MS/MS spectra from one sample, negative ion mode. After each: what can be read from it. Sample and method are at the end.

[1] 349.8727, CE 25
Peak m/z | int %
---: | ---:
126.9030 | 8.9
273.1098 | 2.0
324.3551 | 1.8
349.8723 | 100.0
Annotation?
Reads as inorganic or metal-containing ion. A better scan would help confirm this. Estimated probability 0.78. Observed at 10.5 min.

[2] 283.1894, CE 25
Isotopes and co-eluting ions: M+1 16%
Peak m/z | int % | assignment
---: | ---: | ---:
221.1882 | 11.9 | 
239.1997 | 7.5 | C15H27O2-
265.1795 | 16.4 | C16H25O3-
283.1895 | 100.0 | precursor
What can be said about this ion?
C16H27O4-; most likely C16H28O4 as [M-H]-. No structure assigned. Estimated probability 0.99. Observed at 10.7 min.

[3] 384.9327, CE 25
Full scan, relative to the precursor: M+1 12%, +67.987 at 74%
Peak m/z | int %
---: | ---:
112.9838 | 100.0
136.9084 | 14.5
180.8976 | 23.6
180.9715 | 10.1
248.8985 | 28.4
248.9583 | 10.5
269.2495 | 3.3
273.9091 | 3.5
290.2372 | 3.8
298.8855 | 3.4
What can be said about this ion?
Reads as inorganic or metal-containing ion. Estimated probability 0.80. Observed at 10.3 min.

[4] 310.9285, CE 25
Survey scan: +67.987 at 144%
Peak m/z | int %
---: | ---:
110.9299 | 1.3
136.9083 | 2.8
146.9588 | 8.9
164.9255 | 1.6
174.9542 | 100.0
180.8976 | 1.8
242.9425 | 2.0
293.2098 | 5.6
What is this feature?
Reads as inorganic or metal-containing ion. Estimated probability 0.80. Observed at 10.3 min.

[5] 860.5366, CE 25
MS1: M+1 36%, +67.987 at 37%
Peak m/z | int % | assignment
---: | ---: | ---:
283.2619 | 39.3 | C18H35O2-
303.2315 | 60.4 | C20H31O2-
309.2770 | 20.4 | C20H37O2-
329.2466 | 100.0 | C22H33O2-
376.4242 | 7.1 | 
523.7277 | 7.8 | 
530.6095 | 7.7 | 
549.2561 | 9.0 | 
792.5471 | 73.5 | 
860.5362 | 9.0 | precursor
Identity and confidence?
Probably PE 40:5, C45H80NO8P, as [M-H+HCOONa]-. This ion alone may not settle the call. Estimated probability 0.85. Observed at 10.6 min.

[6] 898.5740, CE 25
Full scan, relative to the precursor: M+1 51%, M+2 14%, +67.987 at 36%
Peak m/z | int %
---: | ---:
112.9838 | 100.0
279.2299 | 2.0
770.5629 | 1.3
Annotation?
Best ion formula, uncertain: C48H85NO12P-. A better scan would help confirm this. Some main peaks are unassigned, so the spectrum may be mixed. Observed at 10.5 min.

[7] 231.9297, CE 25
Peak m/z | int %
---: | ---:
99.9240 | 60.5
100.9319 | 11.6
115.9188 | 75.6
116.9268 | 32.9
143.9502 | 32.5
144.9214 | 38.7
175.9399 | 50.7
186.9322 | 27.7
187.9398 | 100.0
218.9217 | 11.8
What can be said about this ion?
Reads as inorganic or metal-containing ion. Estimated probability 0.80. Observed at 10.6 min.

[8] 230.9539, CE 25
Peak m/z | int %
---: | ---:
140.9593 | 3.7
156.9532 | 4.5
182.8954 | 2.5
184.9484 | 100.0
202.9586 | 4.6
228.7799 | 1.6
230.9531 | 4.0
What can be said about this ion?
Reads as inorganic or metal-containing ion. Estimated probability 0.80. Observed at 10.5 min.

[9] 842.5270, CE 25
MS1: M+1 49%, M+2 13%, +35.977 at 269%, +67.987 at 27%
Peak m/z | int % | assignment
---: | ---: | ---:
96.9584 | 9.1 | 
149.9575 | 4.8 | 
229.1940 | 6.6 | C17H25-
283.2400 | 39.8 | C21H31-
289.1210 | 5.8 | C20H17O2-
327.2303 | 100.0 | C22H31O2-
446.3023 | 6.8 | C30H40NO2-
464.3078 | 26.6 | C21H48NNaO6P-
728.4236 | 4.8 | C39H64NNaO8P-
774.5416 | 81.2 | 
Identity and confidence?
Probably PE O-40:7, C45H78NO7P, as [M-H+HCOONa]-. This ion alone may not settle the call. Estimated probability 0.79. Observed at 10.8 min.

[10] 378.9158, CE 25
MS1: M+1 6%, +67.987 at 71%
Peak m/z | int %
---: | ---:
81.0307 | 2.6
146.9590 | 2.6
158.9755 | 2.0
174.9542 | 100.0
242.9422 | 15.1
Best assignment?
Reads as inorganic or metal-containing ion. Estimated probability 0.80. Observed at 10.3 min.

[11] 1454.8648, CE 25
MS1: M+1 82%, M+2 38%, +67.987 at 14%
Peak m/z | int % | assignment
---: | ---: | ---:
75.0071 | 7.1 | 
87.0070 | 35.5 | 
89.0227 | 6.7 | 
101.0227 | 8.9 | C4H5O3-
154.0497 | 6.3 | C7H8NO3-
158.0439 | 16.8 | C6H8NO4-
262.0913 | 7.0 | C10H16NO7-
306.0807 | 100.0 | C11H16NO9-
1147.7761 | 12.4 | 
1454.8625 | 38.0 | precursor
Identity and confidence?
[M-H]- of C71H129N3O27; a weak lead is CCCCCCCCCCCCCC=CC(O)C(COC1OC(CO)C(OC2OC(CO)C(OC3OC(CO)C(O)C(O)C3NC(C)=O)C(OC3(C(=O)O)CC(O)C(NC(=O)CO)C(C(O)C(O)CO)O3)C2O)C(O)C1O)NC(=O)CCCCCCCCCCCCCCCCCCCCC or something close to it. Estimated probability 0.52. Observed at 10.8 min.
Candidates for C71H129N3O27 [M-H]-, with the chance of each: CCCCCCCCCCCCCC=CC(O)C(COC1OC(CO)C(OC2OC(CO)C(OC3OC(CO)C(O)C(O)C3NC(C)=O)C(OC3(C(=O)O)CC(O)C(NC(=O)CO)C(C(O)C(O)CO)O3)C2O)C(O)C1O)NC(=O)CCCCCCCCCCCCCCCCCCCCC 0.16; none of these 0.84

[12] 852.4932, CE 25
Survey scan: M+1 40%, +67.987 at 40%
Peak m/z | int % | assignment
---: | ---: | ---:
229.2691 | 9.4 | 
255.2313 | 36.4 | C16H31O2-
281.2463 | 100.0 | C18H33O2-
283.2610 | 9.2 | C18H35O2-
303.2310 | 22.5 | 
304.2346 | 11.6 | 
452.2758 | 7.6 | 
716.3840 | 7.1 | 
716.5186 | 93.5 | 
784.5011 | 12.6 | 
What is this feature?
Tentatively the lipid PE 36:4 (C41H74NO8P, [M+CF3COO]-). This ion alone may not settle the call. Estimated probability 0.63. Observed at 10.5 min.

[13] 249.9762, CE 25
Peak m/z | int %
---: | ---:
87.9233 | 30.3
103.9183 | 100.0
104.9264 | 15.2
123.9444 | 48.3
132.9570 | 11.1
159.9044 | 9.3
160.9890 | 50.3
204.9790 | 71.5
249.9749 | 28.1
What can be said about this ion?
Reads as inorganic or metal-containing ion. Estimated probability 0.80. Observed at 10.5 min.

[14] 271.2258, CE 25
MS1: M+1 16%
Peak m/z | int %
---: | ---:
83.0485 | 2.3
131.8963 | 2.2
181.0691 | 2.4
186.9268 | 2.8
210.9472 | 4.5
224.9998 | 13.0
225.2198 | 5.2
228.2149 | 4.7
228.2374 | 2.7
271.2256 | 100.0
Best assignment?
Best ion formula, uncertain: C16H31O3-. A better scan would help confirm this. Observed at 10.3 min.

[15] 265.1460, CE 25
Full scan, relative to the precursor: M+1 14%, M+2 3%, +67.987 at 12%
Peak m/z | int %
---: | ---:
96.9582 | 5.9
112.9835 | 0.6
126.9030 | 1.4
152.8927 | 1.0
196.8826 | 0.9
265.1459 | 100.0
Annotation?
Reads as inorganic or metal-containing ion. Estimated probability 0.80. Observed at 10.8 min.

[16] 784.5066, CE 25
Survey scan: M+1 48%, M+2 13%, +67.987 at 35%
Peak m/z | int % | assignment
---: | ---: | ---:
140.0099 | 2.0 | 
196.0359 | 1.4 | 
253.2162 | 1.1 | 
255.2310 | 35.7 | C16H31O2-
281.2465 | 100.0 | C18H33O2-
434.2679 | 1.0 | 
452.2749 | 5.8 | C21H43NO7P-
716.5190 | 47.2 | C39H75NO8P-
784.5098 | 1.7 | precursor
Identity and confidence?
Probably PE 34:1, C39H76NO8P, as [M-H+HCOONa]-. This ion alone may not settle the call. Estimated probability 0.75. Observed at 10.5 min.

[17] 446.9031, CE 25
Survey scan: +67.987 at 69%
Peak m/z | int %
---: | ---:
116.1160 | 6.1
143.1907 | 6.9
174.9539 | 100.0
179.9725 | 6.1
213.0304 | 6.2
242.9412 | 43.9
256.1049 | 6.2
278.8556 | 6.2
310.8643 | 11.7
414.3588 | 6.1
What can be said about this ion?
Reads as inorganic or metal-containing ion. Estimated probability 0.80. Observed at 10.4 min.

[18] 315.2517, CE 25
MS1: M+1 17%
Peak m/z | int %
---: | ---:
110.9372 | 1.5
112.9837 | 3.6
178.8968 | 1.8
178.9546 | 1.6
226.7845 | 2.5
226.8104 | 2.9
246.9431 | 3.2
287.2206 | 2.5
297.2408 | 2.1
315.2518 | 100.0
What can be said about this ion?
Ion formula C18H35O4-; adduct and structure open. A better scan would help confirm this. Observed at 10.4 min.

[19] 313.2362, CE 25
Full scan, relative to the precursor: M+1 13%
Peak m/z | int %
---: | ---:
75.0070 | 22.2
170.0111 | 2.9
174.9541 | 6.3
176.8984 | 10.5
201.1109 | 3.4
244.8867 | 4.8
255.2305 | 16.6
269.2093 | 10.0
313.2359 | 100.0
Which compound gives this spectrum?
Best ion formula, uncertain: C18H33O4-. Observed at 10.3 min.

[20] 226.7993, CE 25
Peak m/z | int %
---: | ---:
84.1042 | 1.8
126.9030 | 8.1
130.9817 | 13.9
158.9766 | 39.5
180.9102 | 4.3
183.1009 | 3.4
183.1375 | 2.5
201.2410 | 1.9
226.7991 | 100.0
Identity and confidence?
Reads as inorganic or metal-containing ion. Estimated probability 0.80. Observed at 10.3 min.

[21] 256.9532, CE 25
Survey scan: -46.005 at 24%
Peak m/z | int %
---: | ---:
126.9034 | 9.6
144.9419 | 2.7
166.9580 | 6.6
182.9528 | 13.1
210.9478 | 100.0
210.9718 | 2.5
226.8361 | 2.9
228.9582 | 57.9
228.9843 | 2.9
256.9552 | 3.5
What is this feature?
Reads as inorganic or metal-containing ion. Estimated probability 0.80. Observed at 10.4 min.

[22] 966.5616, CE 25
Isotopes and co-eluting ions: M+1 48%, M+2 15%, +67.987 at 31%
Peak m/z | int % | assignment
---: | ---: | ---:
110.9740 | 1.1 | 
112.9838 | 100.0 | C2H2NaO4-
136.9078 | 1.4 | 
180.8978 | 1.3 | 
180.9712 | 8.8 | 
231.2742 | 1.0 | 
279.2299 | 1.7 | 
Best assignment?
Best ion formula, uncertain: C49H86NNaO14P-. This ion alone may not settle the call. Estimated probability 0.75. Observed at 10.4 min.

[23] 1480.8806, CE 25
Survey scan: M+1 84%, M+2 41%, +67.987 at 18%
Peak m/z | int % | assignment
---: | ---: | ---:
87.0072 | 42.6 | C3H3O3-
101.0222 | 12.2 | 
154.0491 | 7.7 | C7H8NO3-
158.0437 | 13.9 | C6H8NO4-
218.0634 | 6.9 | 
262.0927 | 8.7 | 
306.0807 | 100.0 | C11H16NO9-
402.2295 | 6.5 | 
1173.7878 | 8.0 | C62H113N2O18-
1480.8798 | 21.8 | precursor
What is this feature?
[M-H]- of C73H131N3O27; a weak lead is CCCCCCCCC=CCCCCCCCCCCCCCC(=O)NC(COC1OC(CO)C(OC2OC(CO)C(OC3OC(CO)C(O)C(O)C3NC(C)=O)C(OC3(C(=O)O)CC(O)C(NC(=O)CO)C(C(O)C(O)CO)O3)C2O)C(O)C1O)C(O)C=CCCCCCCCCCCCCC or something close to it. Estimated probability 0.60. Observed at 10.7 min.
Candidates for C73H131N3O27 [M-H]-, with the chance of each: CCCCCCCCC=CCCCCCCCCCCCCCC(=O)NC(COC1OC(CO)C(OC2OC(CO)C(OC3OC(CO)C(O)C(O)C3NC(C)=O)C(OC3(C(=O)O)CC(O)C(NC(=O)CO)C(C(O)C(O)CO)O3)C2O)C(O)C1O)C(O)C=CCCCCCCCCCCCCC 0.60; none of these 0.40

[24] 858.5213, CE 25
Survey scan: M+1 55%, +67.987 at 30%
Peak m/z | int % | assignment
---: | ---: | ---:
140.0101 | 6.6 | 
283.2354 | 15.1 | 
283.2678 | 52.1 | 
303.2306 | 9.3 | C20H31O2-
304.2341 | 14.8 | 
305.2378 | 11.6 | 
327.2306 | 100.0 | C22H31O2-
480.3068 | 17.1 | 
790.5346 | 73.2 | C45H77NO8P-
797.5735 | 6.3 | 
Identity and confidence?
Probably PE 40:6, C45H78NO8P, as [M-H+HCOONa]-. This ion alone may not settle the call. Estimated probability 0.88. Observed at 10.3 min.

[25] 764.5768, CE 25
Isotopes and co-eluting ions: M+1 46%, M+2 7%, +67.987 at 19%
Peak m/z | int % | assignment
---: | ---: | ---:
255.2310 | 100.0 | C16H31O2-
448.3201 | 3.8 | 
466.3276 | 9.7 | C23H49NO6P-
540.7234 | 2.3 | 
704.5573 | 58.3 | 
What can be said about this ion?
C41H83NO9P-; most likely C40H82NO7P as [M+HCOO]-. No structure assigned. Likely class: Glycerophospholipids. Estimated probability 0.98. Observed at 10.8 min.

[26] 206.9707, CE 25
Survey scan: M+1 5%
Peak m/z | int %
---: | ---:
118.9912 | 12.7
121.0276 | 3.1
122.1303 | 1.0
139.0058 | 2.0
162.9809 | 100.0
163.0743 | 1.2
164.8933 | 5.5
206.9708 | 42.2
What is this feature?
Reads as inorganic or metal-containing ion. A better scan would help confirm this. Estimated probability 0.78. Observed at 10.8 min.

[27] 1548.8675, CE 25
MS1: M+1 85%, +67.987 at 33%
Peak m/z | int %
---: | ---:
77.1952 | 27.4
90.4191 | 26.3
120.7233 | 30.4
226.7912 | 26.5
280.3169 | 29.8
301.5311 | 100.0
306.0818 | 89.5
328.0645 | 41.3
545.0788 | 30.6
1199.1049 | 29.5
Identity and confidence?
Best ion formula, uncertain: C74H131N3NaO29-. This ion alone may not settle the call. Some main peaks are unassigned, so the spectrum may be mixed. Observed at 10.7 min.

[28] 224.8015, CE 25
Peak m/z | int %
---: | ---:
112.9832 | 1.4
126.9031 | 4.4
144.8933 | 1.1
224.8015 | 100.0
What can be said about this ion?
Reads as inorganic or metal-containing ion. A better scan would help confirm this. Estimated probability 0.78. Observed at 10.4 min.

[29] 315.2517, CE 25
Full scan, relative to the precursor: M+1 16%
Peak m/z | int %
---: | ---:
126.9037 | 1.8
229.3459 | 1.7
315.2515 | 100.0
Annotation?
Ion formula C18H35O4-; adduct and structure open. A better scan would help confirm this. Observed at 10.7 min.

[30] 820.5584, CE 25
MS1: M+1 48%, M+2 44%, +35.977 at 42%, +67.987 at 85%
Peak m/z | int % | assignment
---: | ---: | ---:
110.9208 | 2.7 | 
212.0888 | 2.2 | 
279.2308 | 100.0 | C18H31O2-
281.2460 | 3.7 | 
283.2623 | 32.2 | C18H35O2-
508.3359 | 4.9 | 
770.5657 | 40.7 | 
What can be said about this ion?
Tentatively the lipid PC 36:2 (C44H84NO8P, [M+Cl]-). Estimated probability 0.67. Observed at 10.4 min.

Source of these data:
Source: Mus musculus
Mass spectrometer: Thermo Q Exactive Plus Orbitrap
Study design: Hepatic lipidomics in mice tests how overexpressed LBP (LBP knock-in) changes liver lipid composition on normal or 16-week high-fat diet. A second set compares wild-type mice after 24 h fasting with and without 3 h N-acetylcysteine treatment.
Preparation in this study: Liver lipids extracted by MTBE/methanol/water, dried under nitrogen; reversed-phase C18 UPLC; Q Exactive Plus, positive and negative ESI, MS1 200-1800, HCD MS2; LipidSearch identification.
Sample: material: liver; method: negative mode, reversed phase C18; genotype: LBP overexpression knock-in (LBP KI/KI); treatment: normal diet; time: 16 weeks
Title: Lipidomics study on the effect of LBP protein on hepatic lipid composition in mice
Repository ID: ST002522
